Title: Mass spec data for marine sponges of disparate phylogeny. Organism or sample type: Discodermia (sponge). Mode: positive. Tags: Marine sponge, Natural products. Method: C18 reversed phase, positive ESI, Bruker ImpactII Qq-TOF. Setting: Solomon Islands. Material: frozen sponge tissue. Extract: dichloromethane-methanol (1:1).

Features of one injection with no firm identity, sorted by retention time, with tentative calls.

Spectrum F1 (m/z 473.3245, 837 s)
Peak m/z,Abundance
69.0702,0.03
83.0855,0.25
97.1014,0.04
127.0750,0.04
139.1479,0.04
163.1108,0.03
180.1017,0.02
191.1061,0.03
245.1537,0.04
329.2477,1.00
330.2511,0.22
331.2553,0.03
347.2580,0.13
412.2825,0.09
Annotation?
Ion formula probably C29H45O5+.

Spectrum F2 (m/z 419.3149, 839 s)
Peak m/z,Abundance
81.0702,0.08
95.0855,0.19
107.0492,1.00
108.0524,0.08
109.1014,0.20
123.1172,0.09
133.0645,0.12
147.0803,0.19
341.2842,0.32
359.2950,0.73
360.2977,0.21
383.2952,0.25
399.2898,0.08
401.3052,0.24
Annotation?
Composition C26H43O4+; not identified further.

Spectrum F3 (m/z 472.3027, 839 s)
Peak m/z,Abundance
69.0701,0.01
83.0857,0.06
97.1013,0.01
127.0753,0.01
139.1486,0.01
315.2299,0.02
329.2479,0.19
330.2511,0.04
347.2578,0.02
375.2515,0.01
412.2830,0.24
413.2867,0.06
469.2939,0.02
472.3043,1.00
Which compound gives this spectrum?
Ion C26H43NNaO5+, likely [M+Na]+ of C26H43NO5; structure open. A better scan would help confirm this. Confidence 0.91.
Peak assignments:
m/z 69.0701 C5H9+
m/z 83.0857 C6H11+
m/z 97.1013 C7H13+
m/z 127.0753 C7H11O2+
m/z 139.1486 C10H19+
m/z 315.2299 C21H31O2+
m/z 347.2578 C22H35O3+
m/z 375.2515 C23H35O4+ (C3H8NNaO lost)
m/z 412.2830 C26H38NO3+ (H5NaO2 lost)
m/z 472.3043 C26H43NNaO5+ (precursor)

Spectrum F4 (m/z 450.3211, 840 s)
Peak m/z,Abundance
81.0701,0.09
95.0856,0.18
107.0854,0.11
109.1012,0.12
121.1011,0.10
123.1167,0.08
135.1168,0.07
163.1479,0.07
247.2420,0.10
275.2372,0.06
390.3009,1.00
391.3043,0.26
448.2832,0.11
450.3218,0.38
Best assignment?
Composition C26H44NO5+; not identified further.

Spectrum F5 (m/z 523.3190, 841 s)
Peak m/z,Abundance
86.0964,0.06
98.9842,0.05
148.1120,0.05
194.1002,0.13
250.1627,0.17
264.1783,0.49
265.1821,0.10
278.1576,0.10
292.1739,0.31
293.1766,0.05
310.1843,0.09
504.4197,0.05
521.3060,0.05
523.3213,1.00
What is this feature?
By mass alone: 148.1120 C10H14N+, 86.0964 C5H12N+. No formula scored well. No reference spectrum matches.

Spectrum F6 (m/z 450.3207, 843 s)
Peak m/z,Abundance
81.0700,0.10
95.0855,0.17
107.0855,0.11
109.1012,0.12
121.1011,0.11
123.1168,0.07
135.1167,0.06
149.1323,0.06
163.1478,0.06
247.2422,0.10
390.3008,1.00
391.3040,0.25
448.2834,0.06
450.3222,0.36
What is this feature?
Composition C26H44NO5+; not identified further.

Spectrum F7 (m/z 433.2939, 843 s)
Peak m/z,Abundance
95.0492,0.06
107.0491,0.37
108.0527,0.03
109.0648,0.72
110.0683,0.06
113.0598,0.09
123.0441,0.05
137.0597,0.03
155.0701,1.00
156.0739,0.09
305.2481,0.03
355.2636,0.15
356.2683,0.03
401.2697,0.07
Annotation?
Ion C26H41O5+, likely [M+H]+ of C26H40O5; structure open. Confidence 0.84.
Ranked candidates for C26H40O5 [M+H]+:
0.13 Plakortolide M, CC1(CCCCCCCCCCCCc2ccc(O)cc2)CC2(C)OC(=O)CC2OO1
0.87 something else
Peak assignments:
m/z 95.0492 C6H7O+
m/z 107.0491 C7H7O+
m/z 109.0648 C7H9O+
m/z 113.0598 C6H9O2+
m/z 123.0441 C7H7O2+
m/z 155.0701 C8H11O3+

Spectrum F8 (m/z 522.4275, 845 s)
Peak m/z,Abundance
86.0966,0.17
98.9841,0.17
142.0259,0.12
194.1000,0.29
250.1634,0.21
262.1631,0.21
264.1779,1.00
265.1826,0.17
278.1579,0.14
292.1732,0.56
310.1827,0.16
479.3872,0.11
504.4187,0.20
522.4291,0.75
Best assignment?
By mass alone: 86.0966 C5H12N+. Commonly read as 86.0966 (leucine or isoleucine immonium), though other structures fit. No formula scored well. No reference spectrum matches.

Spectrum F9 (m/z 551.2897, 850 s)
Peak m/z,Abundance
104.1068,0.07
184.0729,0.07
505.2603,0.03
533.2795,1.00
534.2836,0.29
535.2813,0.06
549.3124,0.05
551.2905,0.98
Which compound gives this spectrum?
Precursor loses H2O to 533.2795. Candidate ion formulas, none certain: C35H39N2O4+ (score 0.71, explains 83%). If right, neutral C35H38N2O4, [M+H]+. Assuming C35H39N2O4+: fragments: 533.2795 C35H37N2O3+, 104.1068 C5H14NO+. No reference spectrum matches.

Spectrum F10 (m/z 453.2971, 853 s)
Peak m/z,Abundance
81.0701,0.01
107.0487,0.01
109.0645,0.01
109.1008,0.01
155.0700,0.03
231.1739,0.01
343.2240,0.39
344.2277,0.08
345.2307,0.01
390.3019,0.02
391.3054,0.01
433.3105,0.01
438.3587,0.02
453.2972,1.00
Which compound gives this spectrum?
Ion formula probably C27H42NaO4+. This ion alone may not settle the call. Confidence 0.57.
Peak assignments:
m/z 155.0700 C8H11O3+
m/z 343.2240 C20H32NaO3+
m/z 453.2972 C27H42NaO4+ (precursor)

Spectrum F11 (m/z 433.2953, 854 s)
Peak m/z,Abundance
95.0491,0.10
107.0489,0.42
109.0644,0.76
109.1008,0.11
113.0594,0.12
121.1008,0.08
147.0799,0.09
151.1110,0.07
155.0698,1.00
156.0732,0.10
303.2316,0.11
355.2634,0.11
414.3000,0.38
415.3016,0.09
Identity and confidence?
Ion C26H41O5+, likely [M+H]+ of C26H40O5; structure open. Confidence 0.81.
Ranked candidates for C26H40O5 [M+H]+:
0.12 Plakortolide M, CC1(CCCCCCCCCCCCc2ccc(O)cc2)CC2(C)OC(=O)CC2OO1
0.88 something else
Peak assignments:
m/z 95.0491 C6H7O+
m/z 107.0489 C7H7O+
m/z 109.0644 C7H9O+
m/z 109.1008 C8H13+
m/z 113.0594 C6H9O2+
m/z 121.1008 C9H13+
m/z 147.0799 C10H11O+
m/z 151.1110 C10H15O+
m/z 155.0698 C8H11O3+
m/z 303.2316 C20H31O2+

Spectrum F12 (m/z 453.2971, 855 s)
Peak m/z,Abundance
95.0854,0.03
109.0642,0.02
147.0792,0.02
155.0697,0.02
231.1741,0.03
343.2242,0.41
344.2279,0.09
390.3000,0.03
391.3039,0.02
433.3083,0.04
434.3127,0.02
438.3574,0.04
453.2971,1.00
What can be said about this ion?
Ion formula probably C27H42NaO4+. This ion alone may not settle the call. Confidence 0.71.
Peak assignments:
m/z 95.0854 C7H11+
m/z 109.0642 C7H9O+
m/z 147.0792 C10H11O+
m/z 155.0697 C8H11O3+
m/z 231.1741 C16H23O+
m/z 453.2971 C27H42NaO4+ (precursor)

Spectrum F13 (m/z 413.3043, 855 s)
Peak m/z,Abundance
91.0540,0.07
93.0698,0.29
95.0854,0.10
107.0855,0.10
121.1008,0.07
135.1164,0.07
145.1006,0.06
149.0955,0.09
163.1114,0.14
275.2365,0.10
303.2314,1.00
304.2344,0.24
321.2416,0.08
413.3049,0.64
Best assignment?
Ion formula probably C27H41O3+. Confidence 0.76.
Peak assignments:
m/z 91.0540 C7H7+
m/z 93.0698 C7H9+
m/z 95.0854 C7H11+
m/z 107.0855 C8H11+
m/z 121.1008 C9H13+
m/z 135.1164 C10H15+
m/z 145.1006 C11H13+
m/z 149.0955 C10H13O+
m/z 163.1114 C11H15O+
m/z 275.2365 C19H31O+
m/z 303.2314 C20H31O2+
m/z 321.2416 C20H33O3+ (C7H8 lost)
m/z 413.3049 C27H41O3+ (precursor)

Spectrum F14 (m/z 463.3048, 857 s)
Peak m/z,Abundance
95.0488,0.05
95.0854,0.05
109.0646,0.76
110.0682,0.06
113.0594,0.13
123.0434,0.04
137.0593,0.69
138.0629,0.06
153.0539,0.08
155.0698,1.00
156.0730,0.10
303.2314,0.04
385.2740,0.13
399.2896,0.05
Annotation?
Ion C27H43O6+, likely [M+H]+ of C27H42O6; structure open. Confidence 0.82.
Peak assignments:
m/z 95.0488 C6H7O+
m/z 95.0854 C7H11+
m/z 109.0646 C7H9O+
m/z 113.0594 C6H9O2+
m/z 123.0434 C7H7O2+
m/z 137.0593 C8H9O2+
m/z 153.0539 C8H9O3+
m/z 155.0698 C8H11O3+
m/z 303.2314 C20H31O2+

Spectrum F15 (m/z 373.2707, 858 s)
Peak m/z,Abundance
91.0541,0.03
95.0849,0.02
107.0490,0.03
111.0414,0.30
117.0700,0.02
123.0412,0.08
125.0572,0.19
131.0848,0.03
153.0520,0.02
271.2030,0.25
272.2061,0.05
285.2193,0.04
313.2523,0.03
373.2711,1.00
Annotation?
Ion C22H38NaO3+, likely [M+Na]+ of C22H38O3; structure open. Confidence 0.87.
Peak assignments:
m/z 91.0541 C7H7+
m/z 95.0849 C7H11+
m/z 107.0490 C7H7O+
m/z 111.0414 C4H8NaO2+
m/z 117.0700 C9H9+
m/z 123.0412 C5H8NaO2+
m/z 125.0572 C5H10NaO2+
m/z 131.0848 C10H11+
m/z 153.0520 C6H10NaO3+
m/z 271.2030 C17H28NaO+
m/z 285.2193 C20H29O+ (C2H9NaO2 lost)
m/z 313.2523 C22H33O+ (H5NaO2 lost)
m/z 373.2711 C22H38NaO3+ (precursor)

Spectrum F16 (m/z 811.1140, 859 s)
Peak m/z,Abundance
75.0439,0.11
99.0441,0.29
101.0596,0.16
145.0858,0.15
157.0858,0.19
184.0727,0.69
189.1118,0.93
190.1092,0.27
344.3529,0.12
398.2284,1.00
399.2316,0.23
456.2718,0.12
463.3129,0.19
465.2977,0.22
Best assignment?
By mass alone: 157.0858 C8H13O3+, 145.0858 C7H13O3+, 101.0596 C5H9O2+, 99.0441 C5H7O2+, 75.0439 C3H7O2+. No formula scored well. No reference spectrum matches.

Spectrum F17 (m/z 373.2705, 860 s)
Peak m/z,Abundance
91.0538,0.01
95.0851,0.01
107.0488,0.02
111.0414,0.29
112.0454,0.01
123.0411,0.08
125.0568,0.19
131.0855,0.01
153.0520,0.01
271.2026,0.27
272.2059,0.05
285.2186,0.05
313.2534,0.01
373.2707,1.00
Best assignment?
Ion C22H38NaO3+, likely [M+Na]+ of C22H38O3; structure open. Confidence 0.87.
Peak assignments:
m/z 91.0538 C7H7+
m/z 107.0488 C7H7O+
m/z 111.0414 C4H8NaO2+
m/z 123.0411 C5H8NaO2+
m/z 125.0568 C5H10NaO2+
m/z 131.0855 C10H11+
m/z 153.0520 C6H10NaO3+
m/z 271.2026 C17H28NaO+
m/z 285.2186 C18H30NaO+ (C4H8O2 lost)
m/z 373.2707 C22H38NaO3+ (precursor)

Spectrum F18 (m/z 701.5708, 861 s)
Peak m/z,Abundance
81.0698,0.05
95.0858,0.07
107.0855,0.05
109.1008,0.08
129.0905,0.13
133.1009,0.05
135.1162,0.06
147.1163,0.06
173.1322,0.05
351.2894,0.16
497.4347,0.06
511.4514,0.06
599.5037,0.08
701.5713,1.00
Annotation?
Possibly a dimer of the ion at 351.2894. By mass alone: 173.1322 C13H17+, 147.1163 C11H15+, 135.1162 C10H15+, 133.1009 C10H13+, 129.0905 C7H13O2+, 109.1008 C8H13+, 107.0855 C8H11+, 95.0858 C7H11+, 81.0698 C6H9+. No formula scored well. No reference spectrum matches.

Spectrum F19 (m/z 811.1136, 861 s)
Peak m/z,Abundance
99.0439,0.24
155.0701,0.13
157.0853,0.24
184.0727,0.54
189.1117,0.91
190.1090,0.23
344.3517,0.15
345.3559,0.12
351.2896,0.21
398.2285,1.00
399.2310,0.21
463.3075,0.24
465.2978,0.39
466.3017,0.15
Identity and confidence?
By mass alone: 157.0853 C8H13O3+, 155.0701 C8H11O3+, 99.0439 C5H7O2+. No formula scored well. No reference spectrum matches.

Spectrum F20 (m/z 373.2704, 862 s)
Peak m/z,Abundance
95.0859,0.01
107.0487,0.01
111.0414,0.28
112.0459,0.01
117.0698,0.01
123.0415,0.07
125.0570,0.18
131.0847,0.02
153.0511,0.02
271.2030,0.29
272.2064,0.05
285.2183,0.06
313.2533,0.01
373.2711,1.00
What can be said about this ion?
Ion C22H38NaO3+, likely [M+Na]+ of C22H38O3; structure open. Confidence 0.87.
Peak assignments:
m/z 111.0414 C4H8NaO2+
m/z 117.0698 C9H9+
m/z 123.0415 C5H8NaO2+
m/z 125.0570 C5H10NaO2+
m/z 131.0847 C10H11+
m/z 153.0511 C6H10NaO3+
m/z 271.2030 C17H28NaO+
m/z 285.2183 C18H30NaO+ (C4H8O2 lost)
m/z 373.2711 C22H38NaO3+ (precursor)

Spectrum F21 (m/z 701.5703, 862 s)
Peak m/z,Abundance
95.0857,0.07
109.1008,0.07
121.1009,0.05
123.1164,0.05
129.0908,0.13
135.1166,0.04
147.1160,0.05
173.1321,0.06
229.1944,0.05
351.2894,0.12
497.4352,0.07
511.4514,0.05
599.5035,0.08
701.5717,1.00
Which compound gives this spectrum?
Possibly a dimer of the ion at 351.2894. By mass alone: 173.1321 C13H17+, 147.1160 C11H15+, 135.1166 C10H15+, 129.0908 C7H13O2+, 123.1164 C9H15+, 121.1009 C9H13+, 109.1008 C8H13+, 95.0857 C7H11+. No formula scored well. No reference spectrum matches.

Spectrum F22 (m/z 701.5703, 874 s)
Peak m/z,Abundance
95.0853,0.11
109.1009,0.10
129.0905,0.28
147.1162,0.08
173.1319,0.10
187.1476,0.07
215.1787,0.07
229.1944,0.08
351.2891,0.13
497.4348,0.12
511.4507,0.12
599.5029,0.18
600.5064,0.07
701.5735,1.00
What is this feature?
Candidate ion formulas, none certain: C44H77O6+ (score 0.84, explains 100%). If right, neutral C44H76O6, [M+H]+. Assuming C44H77O6+: main product ions: 599.5029 C39H67O4+, 511.4507 C35H59O2+, 497.4348 C34H57O2+, 351.2891 C22H39O3+, 229.1944 C17H25+, 215.1787 C16H23+, 187.1476 C14H19+, 173.1319 C13H17+, 147.1162 C11H15+, 129.0905 C7H13O2+, 109.1009 C8H13+, 95.0853 C7H11+. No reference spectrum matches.

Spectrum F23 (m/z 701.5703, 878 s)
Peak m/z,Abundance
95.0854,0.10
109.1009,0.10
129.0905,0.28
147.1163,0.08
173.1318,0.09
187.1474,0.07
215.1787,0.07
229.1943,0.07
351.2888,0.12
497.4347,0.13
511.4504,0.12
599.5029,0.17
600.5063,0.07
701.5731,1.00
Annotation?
Candidate ion formulas, none certain: C44H77O6+ (score 0.85, explains 96%). If right, neutral C44H76O6, [M+H]+. Assuming C44H77O6+: peaks explained: 599.5029 C39H67O4+, 511.4504 C35H59O2+, 497.4347 C34H57O2+, 351.2888 C22H39O3+, 229.1943 C17H25+, 215.1787 C16H23+, 187.1474 C14H19+, 173.1318 C13H17+, 147.1163 C11H15+, 129.0905 C7H13O2+, 109.1009 C8H13+, 95.0854 C7H11+. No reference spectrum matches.

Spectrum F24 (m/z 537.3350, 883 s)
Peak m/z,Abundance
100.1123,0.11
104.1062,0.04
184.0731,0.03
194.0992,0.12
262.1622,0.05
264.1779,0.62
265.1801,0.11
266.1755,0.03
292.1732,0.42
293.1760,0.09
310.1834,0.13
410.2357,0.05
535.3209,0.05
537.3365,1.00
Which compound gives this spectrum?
By mass alone: 104.1062 C5H14NO+, 100.1123 C6H14N+. No formula scored well. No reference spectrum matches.

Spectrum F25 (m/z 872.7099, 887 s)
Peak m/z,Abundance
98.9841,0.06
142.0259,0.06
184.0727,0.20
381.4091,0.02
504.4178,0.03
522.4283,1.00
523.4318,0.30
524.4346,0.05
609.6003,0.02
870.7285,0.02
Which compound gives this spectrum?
Ion formula probably C50H99NO8P+. Confidence 0.64.
Peak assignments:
m/z 98.9841 H4O4P+
m/z 142.0259 C2H9NO4P+
m/z 184.0727 C5H15NO4P+
m/z 522.4283 C28H61NO5P+

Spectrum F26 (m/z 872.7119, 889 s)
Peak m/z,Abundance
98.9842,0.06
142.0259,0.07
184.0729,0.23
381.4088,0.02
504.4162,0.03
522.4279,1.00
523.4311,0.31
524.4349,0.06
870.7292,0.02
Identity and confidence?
Ion formula probably C50H99NO8P+. Confidence 0.64.
Peak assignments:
m/z 98.9842 H4O4P+
m/z 142.0259 C2H9NO4P+
m/z 184.0729 C5H15NO4P+
m/z 522.4279 C28H61NO5P+

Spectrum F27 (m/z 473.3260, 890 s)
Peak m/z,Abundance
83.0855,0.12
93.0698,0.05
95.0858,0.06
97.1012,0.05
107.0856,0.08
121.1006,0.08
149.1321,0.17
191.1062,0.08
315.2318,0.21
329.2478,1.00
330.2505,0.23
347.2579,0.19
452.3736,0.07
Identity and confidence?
Ion formula probably C29H45O5+.

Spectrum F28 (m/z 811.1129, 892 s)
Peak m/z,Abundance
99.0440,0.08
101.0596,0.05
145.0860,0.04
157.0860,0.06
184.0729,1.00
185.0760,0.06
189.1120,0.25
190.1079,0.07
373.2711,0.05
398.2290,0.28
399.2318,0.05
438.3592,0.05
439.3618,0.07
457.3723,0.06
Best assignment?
By mass alone: 157.0860 C8H13O3+, 101.0596 C5H9O2+, 99.0440 C5H7O2+. No formula scored well. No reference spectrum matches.

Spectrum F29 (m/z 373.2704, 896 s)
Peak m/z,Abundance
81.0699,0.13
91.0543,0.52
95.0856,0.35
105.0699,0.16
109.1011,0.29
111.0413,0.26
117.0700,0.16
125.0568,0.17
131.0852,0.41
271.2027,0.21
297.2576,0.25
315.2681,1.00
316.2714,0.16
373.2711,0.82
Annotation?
Ion C22H38NaO3+, likely [M+Na]+ of C22H38O3; structure open. A better scan would help confirm this. Confidence 0.87.
Peak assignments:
m/z 81.0699 C6H9+
m/z 91.0543 C7H7+
m/z 95.0856 C7H11+
m/z 105.0699 C8H9+
m/z 109.1011 C8H13+
m/z 111.0413 C4H8NaO2+
m/z 117.0700 C9H9+
m/z 125.0568 C5H10NaO2+
m/z 131.0852 C10H11+
m/z 271.2027 C17H28NaO+
m/z 297.2576 C22H33+ (H5NaO3 lost)
m/z 315.2681 C22H35O+ (H3NaO2 lost)
m/z 373.2711 C22H38NaO3+ (precursor)
